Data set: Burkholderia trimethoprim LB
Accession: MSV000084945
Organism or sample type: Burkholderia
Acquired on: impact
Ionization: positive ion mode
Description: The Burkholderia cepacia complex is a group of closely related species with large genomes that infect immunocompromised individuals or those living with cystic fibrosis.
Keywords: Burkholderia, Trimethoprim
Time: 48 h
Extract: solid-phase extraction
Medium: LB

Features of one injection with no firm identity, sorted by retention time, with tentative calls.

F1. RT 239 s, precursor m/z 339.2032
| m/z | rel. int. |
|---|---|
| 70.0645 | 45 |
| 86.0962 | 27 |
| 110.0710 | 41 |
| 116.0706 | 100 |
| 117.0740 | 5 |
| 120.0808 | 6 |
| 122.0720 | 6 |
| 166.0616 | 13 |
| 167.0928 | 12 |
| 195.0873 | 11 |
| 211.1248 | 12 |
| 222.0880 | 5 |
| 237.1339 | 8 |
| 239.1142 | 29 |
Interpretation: Candidate ion formulas, none certain: C16H27N4O4+, score 0.24. Small ions: 167.0928 C7H11N4O+, 116.0706 C5H10NO2+, 110.0710 C5H8N3+, 86.0962 C5H12N+, 70.0645 C4H8N+.

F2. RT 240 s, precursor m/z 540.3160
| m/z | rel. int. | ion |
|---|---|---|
| 70.0649 | 38 | C4H8N+ |
| 86.0964 | 14 | C5H12N+ |
| 129.1025 | 8 | C6H13N2O+ |
| 136.0761 | 9 | C8H10NO+ |
| 147.0770 | 24 | C5H11N2O3+ |
| 169.1342 | 10 | C9H17N2O+ |
| 200.1398 | 14 | C9H18N3O2+ |
| 211.1449 | 9 | C11H19N2O2+ |
| 215.1396 | 31 | C10H19N2O3+ |
| 226.1553 | 23 | C11H20N3O2+ |
| 228.1344 | 9 | C10H18N3O3+ |
| 244.1297 | 100 | C10H18N3O4+ |
| 245.1312 | 19 |  |
| 540.3171 | 33 | C29H42N5O5+ precursor |
Interpretation: Ion formula probably C29H42N5O5+. Another ion of the same compound would help confirm this.

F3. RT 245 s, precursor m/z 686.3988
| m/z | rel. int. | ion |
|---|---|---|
| 70.0645 | 12 | C4H8N+ |
| 86.0962 | 7 | C5H12N+ |
| 112.0868 | 8 | C5H10N3+ |
| 169.1084 | 12 | C7H13N4O+ |
| 197.1033 | 15 | C8H13N4O2+ |
| 215.1388 | 8 | C10H19N2O3+ |
| 229.1547 | 30 | C11H21N2O3+ |
| 230.1135 | 28 | C9H16N3O4+ |
| 243.1339 | 28 | C11H19N2O4+ |
| 413.2294 | 13 |  |
| 573.3145 | 11 | C27H41N8O6+ |
| 669.3724 | 7 | C33H49N8O7+ loss of NH3 |
| 684.3916 | 13 |  |
| 686.3976 | 100 |  |
Interpretation: Tentatively CCC(C)C(NC(=O)C1CCCN1C(=O)C(Cc1ccccc1)NC(=O)C1CCCN1C(=O)CNC(=O)C(N)CCCNC(=N)N)C(=O)O or a related isomer (C33H51N9O7, [M+H]+).
Structure candidates for C33H51N9O7 [M+H]+, most likely first: CCC(C)C(NC(=O)C1CCCN1C(=O)C(Cc1ccccc1)NC(=O)C1CCCN1C(=O)CNC(=O)C(N)CCCNC(=N)N)C(=O)O (45%) | not listed (55%)

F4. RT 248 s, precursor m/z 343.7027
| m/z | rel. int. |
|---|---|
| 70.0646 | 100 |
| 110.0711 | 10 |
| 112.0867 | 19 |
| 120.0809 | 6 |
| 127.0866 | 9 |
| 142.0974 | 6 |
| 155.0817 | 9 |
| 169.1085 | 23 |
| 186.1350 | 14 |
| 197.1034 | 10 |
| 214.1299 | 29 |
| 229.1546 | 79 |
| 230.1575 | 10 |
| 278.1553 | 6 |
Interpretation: Small ions: 142.0974 C6H12N3O+, 127.0866 C6H11N2O+, 112.0867 C5H10N3+, 110.0711 C5H8N3+, 70.0646 C4H8N+.

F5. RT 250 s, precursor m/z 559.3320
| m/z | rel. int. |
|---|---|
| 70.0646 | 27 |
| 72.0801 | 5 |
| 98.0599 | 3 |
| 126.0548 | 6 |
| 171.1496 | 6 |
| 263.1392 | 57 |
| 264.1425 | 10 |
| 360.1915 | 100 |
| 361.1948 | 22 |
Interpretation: Likely CC(C)C(N)C(=O)NC(C(=O)N1CCCC1C(=O)N1CCCC1C(=O)NC(Cc1ccccc1)C(=O)O)C(C)C or a close isomer (C29H43N5O6, [M+H]+). Likely class: Polypeptides. The selected precursor is its M+1 isotope peak.

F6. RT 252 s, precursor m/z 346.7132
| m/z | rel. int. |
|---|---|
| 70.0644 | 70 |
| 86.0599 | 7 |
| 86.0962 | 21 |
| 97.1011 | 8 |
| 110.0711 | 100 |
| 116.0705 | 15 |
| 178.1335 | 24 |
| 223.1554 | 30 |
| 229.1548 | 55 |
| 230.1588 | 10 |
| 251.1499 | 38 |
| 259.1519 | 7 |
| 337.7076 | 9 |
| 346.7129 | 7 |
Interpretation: Small ions: 116.0705 C5H10NO2+, 110.0711 C5H8N3+, 97.1011 C7H13+, 86.0962 C5H12N+, 86.0599 C4H8NO+, 70.0644 C4H8N+.

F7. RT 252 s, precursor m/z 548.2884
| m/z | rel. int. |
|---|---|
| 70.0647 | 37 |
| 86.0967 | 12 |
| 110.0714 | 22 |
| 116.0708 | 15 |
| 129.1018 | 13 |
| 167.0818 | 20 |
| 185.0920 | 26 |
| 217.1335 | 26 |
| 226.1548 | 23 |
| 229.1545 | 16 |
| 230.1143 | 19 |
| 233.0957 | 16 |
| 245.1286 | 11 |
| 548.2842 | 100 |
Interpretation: Small ions: 167.0818 C8H11N2O2+, 116.0708 C5H10NO2+, 110.0714 C5H8N3+, 86.0967 C5H12N+, 70.0647 C4H8N+.

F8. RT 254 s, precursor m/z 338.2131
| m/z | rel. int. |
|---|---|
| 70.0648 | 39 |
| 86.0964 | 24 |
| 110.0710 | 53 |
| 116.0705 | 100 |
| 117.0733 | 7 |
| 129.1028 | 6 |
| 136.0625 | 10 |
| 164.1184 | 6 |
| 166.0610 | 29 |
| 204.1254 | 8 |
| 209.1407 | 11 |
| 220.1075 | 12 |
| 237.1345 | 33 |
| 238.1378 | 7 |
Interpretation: Small ions: 129.1028 C6H13N2O+, 116.0705 C5H10NO2+, 110.0710 C5H8N3+, 86.0964 C5H12N+, 70.0648 C4H8N+.
